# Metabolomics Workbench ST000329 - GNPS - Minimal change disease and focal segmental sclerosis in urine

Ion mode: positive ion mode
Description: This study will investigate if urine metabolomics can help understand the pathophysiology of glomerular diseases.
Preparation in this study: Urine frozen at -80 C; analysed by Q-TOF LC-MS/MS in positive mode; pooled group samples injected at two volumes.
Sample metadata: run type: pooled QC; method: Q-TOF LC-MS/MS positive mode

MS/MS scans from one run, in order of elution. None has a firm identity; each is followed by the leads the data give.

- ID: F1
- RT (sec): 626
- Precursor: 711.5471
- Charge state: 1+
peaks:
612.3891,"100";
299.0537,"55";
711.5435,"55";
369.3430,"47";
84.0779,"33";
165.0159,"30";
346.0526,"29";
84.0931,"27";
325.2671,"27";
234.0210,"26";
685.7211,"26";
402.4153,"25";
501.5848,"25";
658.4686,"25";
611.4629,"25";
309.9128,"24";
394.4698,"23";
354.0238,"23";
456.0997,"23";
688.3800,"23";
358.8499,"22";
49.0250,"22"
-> The ion is C47H76KO2+. This ion alone may not settle the call. Much of the strong signal is not assigned to this ion.

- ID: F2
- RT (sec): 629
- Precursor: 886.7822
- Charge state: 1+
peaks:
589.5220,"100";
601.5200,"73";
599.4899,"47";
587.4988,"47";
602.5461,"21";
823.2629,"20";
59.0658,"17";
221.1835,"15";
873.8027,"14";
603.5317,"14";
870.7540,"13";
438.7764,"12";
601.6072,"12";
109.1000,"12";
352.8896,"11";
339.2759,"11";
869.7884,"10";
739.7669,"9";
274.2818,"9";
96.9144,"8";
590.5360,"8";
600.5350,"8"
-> Ion formula probably C56H104NO6+. Likely class: Glycerolipids. Confidence 0.79.
Peak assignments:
109.1000: C8H13+
587.4988: C38H67O4+
599.4899: C38H65NO4+•
600.5350: C39H70NO3+
602.5461: C39H72NO3+
603.5317: C39H71O4+
739.7669: C52H99O+
870.7540: C55H100NO6+ (loss of CH4)

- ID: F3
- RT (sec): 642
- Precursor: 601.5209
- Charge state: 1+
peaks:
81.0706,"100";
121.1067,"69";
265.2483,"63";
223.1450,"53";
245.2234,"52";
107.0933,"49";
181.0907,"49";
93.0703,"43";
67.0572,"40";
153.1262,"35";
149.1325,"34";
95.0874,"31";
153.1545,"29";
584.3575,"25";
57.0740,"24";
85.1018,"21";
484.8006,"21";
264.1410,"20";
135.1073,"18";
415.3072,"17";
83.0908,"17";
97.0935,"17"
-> Fragments with one fitting formula: 149.1325 C11H17+, 93.0703 C7H9+.

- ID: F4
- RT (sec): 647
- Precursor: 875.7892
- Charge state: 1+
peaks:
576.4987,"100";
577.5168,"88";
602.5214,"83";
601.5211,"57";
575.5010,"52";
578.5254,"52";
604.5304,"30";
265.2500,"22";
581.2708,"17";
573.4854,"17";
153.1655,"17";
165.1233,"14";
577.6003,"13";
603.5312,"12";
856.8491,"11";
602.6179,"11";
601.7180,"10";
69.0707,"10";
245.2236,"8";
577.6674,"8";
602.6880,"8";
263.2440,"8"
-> The ion is C55H104NO6+. Likely class: Glycerolipids. What was isolated is the M+1 isotope of that ion. Confidence 0.98.

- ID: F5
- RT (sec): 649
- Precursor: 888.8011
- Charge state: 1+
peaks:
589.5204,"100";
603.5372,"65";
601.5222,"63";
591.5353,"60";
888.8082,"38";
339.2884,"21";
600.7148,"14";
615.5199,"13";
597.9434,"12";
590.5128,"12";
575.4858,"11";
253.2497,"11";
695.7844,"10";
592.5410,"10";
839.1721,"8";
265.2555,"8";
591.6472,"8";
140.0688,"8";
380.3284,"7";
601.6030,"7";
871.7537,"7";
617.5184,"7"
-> The ion is C56H106NO6+.

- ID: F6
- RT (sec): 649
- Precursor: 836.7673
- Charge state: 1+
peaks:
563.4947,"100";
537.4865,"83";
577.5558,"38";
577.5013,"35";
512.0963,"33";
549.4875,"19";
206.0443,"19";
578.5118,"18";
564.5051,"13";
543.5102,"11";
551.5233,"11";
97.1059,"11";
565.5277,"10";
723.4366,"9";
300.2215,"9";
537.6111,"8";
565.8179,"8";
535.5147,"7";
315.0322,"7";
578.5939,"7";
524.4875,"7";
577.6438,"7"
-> The ion is C52H102NO6+. Likely class: Glycerolipids. Confidence 0.90.
Peak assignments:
537.4865: C34H65O4+
549.4875: C35H65O4+
577.5013: C36H67NO4+•
577.5558: C38H73O3+
578.5118: C36H68NO4+

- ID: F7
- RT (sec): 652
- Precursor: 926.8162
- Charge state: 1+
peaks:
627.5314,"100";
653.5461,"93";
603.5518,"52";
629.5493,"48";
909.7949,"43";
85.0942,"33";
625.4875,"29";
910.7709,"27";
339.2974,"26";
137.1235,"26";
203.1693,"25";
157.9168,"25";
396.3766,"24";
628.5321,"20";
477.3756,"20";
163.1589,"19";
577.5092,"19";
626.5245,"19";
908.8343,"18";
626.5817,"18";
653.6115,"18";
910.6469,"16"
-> C59H108NO6+; most likely C59H104O6 as [M+NH4]+. No structure assigned.

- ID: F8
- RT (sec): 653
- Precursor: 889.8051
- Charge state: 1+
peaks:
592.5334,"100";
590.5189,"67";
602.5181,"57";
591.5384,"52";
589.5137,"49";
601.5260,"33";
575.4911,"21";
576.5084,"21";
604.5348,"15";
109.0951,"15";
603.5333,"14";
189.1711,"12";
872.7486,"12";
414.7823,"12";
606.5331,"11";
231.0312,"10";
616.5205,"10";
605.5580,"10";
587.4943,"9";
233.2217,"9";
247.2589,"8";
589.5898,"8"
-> The ion is C56H106NO6+. What was isolated is the M+1 isotope of that ion.

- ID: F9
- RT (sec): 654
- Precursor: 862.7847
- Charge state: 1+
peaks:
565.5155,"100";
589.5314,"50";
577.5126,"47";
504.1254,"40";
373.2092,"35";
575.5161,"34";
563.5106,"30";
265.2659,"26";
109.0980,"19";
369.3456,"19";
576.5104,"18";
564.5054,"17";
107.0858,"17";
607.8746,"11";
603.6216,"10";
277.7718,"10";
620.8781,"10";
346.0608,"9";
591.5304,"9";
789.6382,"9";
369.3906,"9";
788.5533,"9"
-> Ion formula probably C54H104NO6+.

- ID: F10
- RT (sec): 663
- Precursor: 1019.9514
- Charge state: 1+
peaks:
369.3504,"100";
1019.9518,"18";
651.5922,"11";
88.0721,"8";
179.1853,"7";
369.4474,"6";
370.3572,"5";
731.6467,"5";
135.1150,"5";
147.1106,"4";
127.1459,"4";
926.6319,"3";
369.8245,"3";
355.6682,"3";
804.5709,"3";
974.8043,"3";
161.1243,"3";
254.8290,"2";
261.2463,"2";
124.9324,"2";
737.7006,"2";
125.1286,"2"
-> Ion formula probably C72H123O2+. Confidence 0.56.
Chance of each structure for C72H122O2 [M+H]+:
CC(C)CCCC(C)C1CCC2C3CC=C4CC(CCCCCCCCC=CCCCCCCCC(=O)OC5CCC6(C)C(=CCC7C6CCC6(C)C(C(C)CCCC(C)C)CCC76)C5)CCC4(C)C3CCC12C 22%
none of these 78%
Peak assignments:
369.3504: C27H45+
1019.9518: C72H123O2+ precursor

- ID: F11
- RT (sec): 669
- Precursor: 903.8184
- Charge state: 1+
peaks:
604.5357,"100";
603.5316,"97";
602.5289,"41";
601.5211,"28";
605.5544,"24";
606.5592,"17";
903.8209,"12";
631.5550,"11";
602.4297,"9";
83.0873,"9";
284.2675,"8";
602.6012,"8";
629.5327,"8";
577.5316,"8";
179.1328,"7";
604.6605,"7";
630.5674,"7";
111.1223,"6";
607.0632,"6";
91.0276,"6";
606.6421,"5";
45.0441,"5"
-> The ion is C57H108NO6+. What was isolated is the M+1 isotope of that ion.

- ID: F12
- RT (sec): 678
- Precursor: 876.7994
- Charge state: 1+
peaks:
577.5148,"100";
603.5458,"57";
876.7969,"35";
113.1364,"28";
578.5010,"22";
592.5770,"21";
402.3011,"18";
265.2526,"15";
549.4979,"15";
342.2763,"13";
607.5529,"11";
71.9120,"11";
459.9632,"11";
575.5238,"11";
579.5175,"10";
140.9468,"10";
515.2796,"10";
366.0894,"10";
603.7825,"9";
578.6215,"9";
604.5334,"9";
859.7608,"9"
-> Ion formula probably C55H106NO6+.
Peak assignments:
265.2526: C18H33O+
342.2763: C23H36NO+
575.5238: C34H71O6+
577.5148: C37H69O4+
578.6215: C39H80NO+
876.7969: C55H106NO6+ precursor

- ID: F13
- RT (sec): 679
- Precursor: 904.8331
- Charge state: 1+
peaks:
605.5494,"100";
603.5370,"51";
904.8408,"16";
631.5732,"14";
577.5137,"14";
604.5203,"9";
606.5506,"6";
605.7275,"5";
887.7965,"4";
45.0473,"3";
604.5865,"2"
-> Ion formula probably C57H110NO6+.
Peak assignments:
577.5137: C37H69O4+
605.5494: C39H73O4+

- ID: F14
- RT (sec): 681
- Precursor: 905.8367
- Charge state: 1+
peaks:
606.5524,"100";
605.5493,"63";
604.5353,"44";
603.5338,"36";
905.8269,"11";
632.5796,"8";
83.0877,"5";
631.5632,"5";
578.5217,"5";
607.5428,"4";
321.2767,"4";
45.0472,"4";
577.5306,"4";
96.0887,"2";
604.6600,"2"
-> Ion formula probably C57H110NO6+.

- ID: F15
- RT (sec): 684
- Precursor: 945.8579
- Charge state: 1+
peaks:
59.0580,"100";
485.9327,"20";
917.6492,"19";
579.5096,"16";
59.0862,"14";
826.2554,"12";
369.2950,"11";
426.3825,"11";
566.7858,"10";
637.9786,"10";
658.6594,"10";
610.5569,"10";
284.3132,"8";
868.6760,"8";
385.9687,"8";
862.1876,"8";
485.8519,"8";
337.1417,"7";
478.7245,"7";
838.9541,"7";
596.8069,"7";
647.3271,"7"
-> Ion formula probably C59H113N2O6+. This ion alone may not settle the call. Much of the strong signal is not assigned to this ion.

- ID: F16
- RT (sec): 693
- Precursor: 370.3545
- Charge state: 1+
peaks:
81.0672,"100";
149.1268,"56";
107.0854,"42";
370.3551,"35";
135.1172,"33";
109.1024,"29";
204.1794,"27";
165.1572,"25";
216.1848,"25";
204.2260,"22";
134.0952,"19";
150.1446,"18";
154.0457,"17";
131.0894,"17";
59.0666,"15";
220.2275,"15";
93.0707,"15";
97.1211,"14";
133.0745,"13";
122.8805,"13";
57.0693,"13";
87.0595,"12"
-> Fragments with one fitting formula: 134.0952 C9H12N+, 107.0854 C8H11+, 57.0693 C4H9+.

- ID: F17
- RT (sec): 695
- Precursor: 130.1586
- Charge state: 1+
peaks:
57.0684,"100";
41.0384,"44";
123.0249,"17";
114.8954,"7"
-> The ion is C8H20N+.

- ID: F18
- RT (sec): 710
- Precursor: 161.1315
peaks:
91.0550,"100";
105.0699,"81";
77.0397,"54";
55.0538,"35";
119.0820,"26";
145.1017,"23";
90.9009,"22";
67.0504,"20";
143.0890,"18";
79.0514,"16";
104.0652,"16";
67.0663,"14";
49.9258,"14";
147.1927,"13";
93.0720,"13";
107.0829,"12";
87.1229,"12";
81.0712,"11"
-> Fragments with one fitting formula: 105.0699 C8H9+, 55.0538 C4H7+.

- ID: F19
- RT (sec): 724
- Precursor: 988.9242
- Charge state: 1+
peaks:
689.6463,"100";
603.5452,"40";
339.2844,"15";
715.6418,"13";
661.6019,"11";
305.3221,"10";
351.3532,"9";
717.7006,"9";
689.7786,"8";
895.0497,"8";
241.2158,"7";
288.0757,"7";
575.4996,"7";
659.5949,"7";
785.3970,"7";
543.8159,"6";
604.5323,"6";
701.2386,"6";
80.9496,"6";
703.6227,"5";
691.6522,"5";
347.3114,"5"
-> Ion formula probably C63H122NO6+.

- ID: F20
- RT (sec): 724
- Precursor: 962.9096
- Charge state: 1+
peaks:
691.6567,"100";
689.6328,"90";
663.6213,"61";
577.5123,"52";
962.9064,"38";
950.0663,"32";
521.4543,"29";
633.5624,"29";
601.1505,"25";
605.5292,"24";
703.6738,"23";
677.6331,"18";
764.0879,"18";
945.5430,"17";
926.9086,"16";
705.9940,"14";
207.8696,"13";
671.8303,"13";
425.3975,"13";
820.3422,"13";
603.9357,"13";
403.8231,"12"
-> Ion formula probably C61H120NO6+.

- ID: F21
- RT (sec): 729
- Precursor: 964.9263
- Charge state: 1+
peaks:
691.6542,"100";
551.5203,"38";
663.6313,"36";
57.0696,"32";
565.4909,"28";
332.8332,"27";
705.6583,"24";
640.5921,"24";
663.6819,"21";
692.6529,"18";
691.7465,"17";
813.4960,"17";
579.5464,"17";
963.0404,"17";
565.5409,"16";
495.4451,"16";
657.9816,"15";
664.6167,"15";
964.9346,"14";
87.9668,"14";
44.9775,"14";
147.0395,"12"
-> Ion formula probably C61H122NO6+.

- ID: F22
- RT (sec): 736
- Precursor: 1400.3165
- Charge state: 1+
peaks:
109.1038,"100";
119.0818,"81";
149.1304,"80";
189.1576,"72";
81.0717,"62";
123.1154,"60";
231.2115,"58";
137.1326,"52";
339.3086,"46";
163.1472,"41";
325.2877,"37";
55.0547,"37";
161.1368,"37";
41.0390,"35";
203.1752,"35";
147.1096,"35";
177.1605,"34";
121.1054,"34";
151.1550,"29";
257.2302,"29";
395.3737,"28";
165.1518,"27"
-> Fragments with one fitting formula: 163.1472 C12H19+, 137.1326 C10H17+, 55.0547 C4H7+, 41.0390 C3H5+.
